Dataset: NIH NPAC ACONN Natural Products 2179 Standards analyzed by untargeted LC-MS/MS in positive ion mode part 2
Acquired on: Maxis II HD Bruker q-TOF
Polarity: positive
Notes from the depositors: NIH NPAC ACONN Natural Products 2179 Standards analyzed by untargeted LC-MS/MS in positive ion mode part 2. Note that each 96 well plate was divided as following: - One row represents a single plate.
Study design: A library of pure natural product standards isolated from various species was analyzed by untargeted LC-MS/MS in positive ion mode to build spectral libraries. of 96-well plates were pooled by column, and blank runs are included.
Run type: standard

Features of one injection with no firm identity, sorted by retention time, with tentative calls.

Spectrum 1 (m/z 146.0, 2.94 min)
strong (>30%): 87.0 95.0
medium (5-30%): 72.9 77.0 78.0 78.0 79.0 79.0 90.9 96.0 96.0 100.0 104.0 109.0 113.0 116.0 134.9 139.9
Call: Reads as inorganic or metal-containing ion. This scan alone may not settle the call.

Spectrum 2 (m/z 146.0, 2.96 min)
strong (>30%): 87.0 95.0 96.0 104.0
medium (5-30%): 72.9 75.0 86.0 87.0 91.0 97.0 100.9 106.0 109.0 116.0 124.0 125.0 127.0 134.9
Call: Reads as inorganic or metal-containing ion. This scan alone may not settle the call.

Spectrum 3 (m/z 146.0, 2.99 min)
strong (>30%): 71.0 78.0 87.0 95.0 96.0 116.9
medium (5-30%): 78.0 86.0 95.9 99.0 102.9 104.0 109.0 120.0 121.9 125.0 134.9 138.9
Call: Reads as inorganic or metal-containing ion. This scan alone may not settle the call.

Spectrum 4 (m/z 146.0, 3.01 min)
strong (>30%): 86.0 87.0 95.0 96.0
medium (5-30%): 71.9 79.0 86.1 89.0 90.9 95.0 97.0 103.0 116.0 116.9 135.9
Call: Reads as inorganic or metal-containing ion. This scan alone may not settle the call.

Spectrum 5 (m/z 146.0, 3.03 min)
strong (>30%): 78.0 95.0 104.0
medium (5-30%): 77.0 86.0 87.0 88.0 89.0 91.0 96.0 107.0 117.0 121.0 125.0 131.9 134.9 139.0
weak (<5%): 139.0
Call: Reads as inorganic or metal-containing ion. This scan alone may not settle the call.

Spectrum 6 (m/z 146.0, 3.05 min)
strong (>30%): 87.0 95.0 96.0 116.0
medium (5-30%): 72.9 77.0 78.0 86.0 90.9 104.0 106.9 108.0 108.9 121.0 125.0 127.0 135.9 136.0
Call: Reads as inorganic or metal-containing ion. This scan alone may not settle the call.

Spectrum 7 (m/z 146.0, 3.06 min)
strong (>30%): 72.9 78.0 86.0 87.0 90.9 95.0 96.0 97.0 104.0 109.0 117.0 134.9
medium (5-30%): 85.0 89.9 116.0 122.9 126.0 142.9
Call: Reads as inorganic or metal-containing ion. This scan alone may not settle the call.

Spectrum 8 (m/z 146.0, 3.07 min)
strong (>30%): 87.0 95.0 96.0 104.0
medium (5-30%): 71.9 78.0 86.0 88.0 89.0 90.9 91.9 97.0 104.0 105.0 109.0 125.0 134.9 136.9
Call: Reads as inorganic or metal-containing ion. This scan alone may not settle the call.

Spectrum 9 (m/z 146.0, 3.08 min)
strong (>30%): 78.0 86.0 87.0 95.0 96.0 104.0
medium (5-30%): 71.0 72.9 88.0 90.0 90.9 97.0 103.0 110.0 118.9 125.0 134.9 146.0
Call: Reads as inorganic or metal-containing ion. This scan alone may not settle the call.

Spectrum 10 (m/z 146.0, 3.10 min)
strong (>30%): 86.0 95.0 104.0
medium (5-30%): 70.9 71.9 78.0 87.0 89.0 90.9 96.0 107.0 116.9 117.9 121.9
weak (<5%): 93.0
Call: Reads as inorganic or metal-containing ion. This scan alone may not settle the call.

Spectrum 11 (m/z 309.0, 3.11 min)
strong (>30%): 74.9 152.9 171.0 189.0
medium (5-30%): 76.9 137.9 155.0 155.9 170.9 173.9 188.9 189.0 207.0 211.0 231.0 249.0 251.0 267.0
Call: Reads as inorganic or metal-containing ion.

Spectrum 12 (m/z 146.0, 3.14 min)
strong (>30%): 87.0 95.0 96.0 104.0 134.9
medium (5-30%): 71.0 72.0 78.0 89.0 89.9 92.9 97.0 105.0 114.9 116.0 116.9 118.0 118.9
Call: Reads as inorganic or metal-containing ion. This scan alone may not settle the call.

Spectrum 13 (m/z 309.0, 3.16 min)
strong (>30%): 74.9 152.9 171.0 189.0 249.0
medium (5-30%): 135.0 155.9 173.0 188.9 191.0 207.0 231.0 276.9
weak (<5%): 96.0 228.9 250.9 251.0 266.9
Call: Reads as inorganic or metal-containing ion.

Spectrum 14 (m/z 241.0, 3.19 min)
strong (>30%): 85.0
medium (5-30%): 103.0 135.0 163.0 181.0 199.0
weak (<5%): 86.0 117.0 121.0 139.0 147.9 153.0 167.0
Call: Reads as inorganic or metal-containing ion.

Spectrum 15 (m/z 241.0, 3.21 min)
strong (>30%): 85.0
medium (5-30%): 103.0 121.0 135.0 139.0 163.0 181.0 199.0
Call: Reads as inorganic or metal-containing ion.

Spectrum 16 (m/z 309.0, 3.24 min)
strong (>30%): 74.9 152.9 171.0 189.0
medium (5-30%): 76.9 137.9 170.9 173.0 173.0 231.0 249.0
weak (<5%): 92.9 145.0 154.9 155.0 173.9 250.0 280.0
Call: Reads as inorganic or metal-containing ion.

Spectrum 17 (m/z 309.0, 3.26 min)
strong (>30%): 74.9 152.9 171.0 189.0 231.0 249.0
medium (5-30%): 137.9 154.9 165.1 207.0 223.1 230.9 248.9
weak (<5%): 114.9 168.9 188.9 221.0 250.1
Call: Reads as inorganic or metal-containing ion.

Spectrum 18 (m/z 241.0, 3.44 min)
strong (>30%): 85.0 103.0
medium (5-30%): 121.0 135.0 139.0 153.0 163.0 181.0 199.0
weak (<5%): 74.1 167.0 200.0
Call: Reads as inorganic or metal-containing ion.

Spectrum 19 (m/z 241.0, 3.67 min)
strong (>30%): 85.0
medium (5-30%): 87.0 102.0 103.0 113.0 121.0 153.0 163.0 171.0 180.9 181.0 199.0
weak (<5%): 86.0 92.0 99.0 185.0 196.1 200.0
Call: Reads as inorganic or metal-containing ion.

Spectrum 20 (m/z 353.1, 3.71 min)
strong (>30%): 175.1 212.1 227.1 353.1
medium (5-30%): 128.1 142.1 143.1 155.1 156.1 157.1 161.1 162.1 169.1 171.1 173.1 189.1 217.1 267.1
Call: Ion formula probably C21H21O5+. This scan alone may not settle the call.

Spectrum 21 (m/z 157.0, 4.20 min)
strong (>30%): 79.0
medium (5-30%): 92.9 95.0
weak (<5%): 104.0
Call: Ion formula probably C4H13O2S2+. This scan alone may not settle the call.

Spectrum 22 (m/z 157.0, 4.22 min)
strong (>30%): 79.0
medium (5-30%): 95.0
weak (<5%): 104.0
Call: Ion formula probably C4H13O2S2+. This scan alone may not settle the call.

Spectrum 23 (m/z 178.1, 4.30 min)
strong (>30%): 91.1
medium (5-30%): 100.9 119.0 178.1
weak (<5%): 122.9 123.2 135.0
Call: Ion formula probably C11H16NO+. This scan alone may not settle the call.
Chance of each structure for C11H16NO [M]+: (2-formylphenyl)methyl-trimethylazanium, C[N+](C)(C)Cc1ccccc1C=O (0.24) | (4-formylphenyl)methyl-trimethylazanium, C[N+](C)(C)Cc1ccc(C=O)cc1 (0.16) | trimethyl-(2-oxo-1-phenylethyl)azanium, C[N+](C)(C)C(C=O)c1ccccc1 (0.03) | trimethyl(phenacyl)azanium, C[N+](C)(C)CC(=O)c1ccccc1 (0.03) | none of these (0.54)

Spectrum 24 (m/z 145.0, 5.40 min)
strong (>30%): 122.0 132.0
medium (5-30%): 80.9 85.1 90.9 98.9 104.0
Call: Ion formula probably C5H2N2NaS+. This scan alone may not settle the call.

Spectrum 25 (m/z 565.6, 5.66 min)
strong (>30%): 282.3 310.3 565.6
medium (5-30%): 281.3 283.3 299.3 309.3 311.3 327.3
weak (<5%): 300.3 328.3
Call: Tentatively N-[2-(hexadecanoylamino)ethyl]octadecanamide, CCCCCCCCCCCCCCCCCC(=O)NCCNC(=O)CCCCCCCCCCCCCCC or a related isomer (C36H72N2O2, [M+H]+). This scan alone may not settle the call.
Chance of each structure for C36H72N2O2 [M+H]+: N-[2-(hexadecanoylamino)ethyl]octadecanamide, CCCCCCCCCCCCCCCCCC(=O)NCCNC(=O)CCCCCCCCCCCCCCC (0.51) | none of these (0.49)
